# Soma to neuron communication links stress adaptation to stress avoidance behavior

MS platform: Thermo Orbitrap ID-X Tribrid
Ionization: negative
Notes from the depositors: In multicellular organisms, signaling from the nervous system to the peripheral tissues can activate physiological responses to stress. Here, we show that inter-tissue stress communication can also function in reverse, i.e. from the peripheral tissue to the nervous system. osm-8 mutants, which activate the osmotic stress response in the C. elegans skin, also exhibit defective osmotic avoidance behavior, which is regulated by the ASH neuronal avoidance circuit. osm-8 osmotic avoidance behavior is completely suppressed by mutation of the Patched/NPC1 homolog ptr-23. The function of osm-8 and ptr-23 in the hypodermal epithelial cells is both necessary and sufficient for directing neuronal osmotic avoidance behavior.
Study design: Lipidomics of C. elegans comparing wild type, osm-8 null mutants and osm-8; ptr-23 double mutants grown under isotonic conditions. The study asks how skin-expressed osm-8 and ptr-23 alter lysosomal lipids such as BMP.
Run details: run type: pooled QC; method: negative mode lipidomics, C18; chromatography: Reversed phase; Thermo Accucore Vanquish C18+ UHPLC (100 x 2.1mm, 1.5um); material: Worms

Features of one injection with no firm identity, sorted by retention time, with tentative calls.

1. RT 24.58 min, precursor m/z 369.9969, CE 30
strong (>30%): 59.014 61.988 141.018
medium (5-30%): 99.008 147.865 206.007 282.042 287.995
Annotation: Probably not a sample metabolite as such: magnesium adduct ion, MgC16H9NO6Cl-. The spectrum may be mixed.

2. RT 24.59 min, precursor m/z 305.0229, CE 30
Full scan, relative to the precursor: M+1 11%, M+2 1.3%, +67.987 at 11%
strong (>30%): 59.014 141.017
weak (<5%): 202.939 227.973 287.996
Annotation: Probably not a sample metabolite as such: salt cluster ion, C8H12O8Na3-.

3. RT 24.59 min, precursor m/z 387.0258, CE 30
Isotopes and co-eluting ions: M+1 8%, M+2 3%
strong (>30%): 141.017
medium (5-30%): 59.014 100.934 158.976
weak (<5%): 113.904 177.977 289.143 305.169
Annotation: Probably not a sample metabolite as such: salt cluster ion, C10H15O10Na4-.

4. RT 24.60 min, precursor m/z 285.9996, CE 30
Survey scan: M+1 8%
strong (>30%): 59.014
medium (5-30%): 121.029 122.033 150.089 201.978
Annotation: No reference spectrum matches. Candidate ion formulas, none certain: C7H10Cl2N3O5- 0.14; C6H10ClN3O6P- 0.11; C5H10N3O7P2- 0.08.

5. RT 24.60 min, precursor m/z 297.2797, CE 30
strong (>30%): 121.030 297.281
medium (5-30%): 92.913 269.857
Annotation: Best ion formula, uncertain: C19H37O2-. The spectrum may be mixed.

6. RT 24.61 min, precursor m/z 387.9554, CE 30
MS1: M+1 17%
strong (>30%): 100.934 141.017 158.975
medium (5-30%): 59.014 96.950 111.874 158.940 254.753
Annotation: Reads as inorganic or metal-containing ion.

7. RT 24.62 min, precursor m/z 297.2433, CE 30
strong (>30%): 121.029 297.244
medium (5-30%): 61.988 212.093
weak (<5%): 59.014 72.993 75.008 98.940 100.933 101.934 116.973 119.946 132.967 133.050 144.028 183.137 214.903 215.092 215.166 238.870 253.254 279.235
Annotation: Composition C18H33O3-; not identified further. The spectrum may be mixed.

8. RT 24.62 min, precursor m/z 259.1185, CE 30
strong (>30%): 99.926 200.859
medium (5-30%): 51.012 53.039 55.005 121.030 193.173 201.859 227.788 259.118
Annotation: Reads as inorganic or metal-containing ion. The spectrum may be mixed.

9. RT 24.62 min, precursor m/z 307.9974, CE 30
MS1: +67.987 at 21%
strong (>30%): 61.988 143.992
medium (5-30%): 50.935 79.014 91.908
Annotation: Probably not a sample metabolite as such: salt cluster ion, C6H9NO9Na3-. A better scan would help confirm this.

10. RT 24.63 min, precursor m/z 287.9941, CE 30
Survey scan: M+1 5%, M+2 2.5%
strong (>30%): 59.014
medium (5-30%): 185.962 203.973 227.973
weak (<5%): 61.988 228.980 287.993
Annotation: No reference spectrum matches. Candidate ion formulas, none certain: C8H8N3O5P2- 0.62. The first would be C8H9N3O5P2 as [M-H]-. Assuming C8H8N3O5P2-: fragment formulas: 227.973 C6H4N3O3P2-, 203.973 C4H4N3O3P2-, 59.014 C2H3O2-. Mass differences fit C2H4O2 to 227.973.

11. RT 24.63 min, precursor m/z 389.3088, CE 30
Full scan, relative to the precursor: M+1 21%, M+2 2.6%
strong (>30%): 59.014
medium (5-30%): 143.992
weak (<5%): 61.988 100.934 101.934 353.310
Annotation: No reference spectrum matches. Candidate ion formulas, none certain: C22H45O3S- 0.39.

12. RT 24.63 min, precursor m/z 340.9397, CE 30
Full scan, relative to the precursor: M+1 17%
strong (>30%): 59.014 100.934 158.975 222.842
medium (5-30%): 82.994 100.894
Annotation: Reads as inorganic or metal-containing ion. A better scan would help confirm this.

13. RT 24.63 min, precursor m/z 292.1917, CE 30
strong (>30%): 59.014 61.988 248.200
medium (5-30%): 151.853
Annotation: Best ion formula, uncertain: C17H26NO3-. This ion alone may not settle the call. The spectrum may be mixed.
Peak formulas, by exact mass: 59.014 C2H3O2-

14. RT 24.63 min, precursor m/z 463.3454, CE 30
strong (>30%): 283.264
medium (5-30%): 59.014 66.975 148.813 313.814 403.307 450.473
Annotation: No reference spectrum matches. Candidate ion formulas, none certain: C25H51O5S- 0.21; C27H48N2O2P- 0.09. The spectrum may be mixed.

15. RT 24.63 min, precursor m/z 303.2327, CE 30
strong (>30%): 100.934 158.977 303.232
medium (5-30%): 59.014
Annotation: Composition C20H31O2-; not identified further. A better scan would help confirm this. Much of the strong signal is not assigned to this ion. The spectrum may be mixed.

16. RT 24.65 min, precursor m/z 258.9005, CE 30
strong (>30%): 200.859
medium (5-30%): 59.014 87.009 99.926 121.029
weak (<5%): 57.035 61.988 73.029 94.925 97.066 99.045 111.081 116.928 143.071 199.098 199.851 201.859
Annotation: Reads as inorganic or metal-containing ion.

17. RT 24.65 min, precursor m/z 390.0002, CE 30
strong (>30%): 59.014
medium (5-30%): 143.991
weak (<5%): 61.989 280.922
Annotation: Probably not a sample metabolite as such: salt cluster ion, C8H12NO11Na4-. The spectrum may be mixed.

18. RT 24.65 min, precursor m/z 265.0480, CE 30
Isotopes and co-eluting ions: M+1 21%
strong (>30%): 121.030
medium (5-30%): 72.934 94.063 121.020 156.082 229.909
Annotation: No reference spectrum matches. Candidate ion formulas, none certain: C9H14O7P- 0.43.

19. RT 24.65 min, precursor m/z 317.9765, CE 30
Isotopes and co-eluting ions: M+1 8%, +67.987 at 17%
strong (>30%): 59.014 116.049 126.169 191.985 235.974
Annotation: Probably not a sample metabolite as such: salt cluster ion, C6H11NO8PNaK-. A better scan would help confirm this.
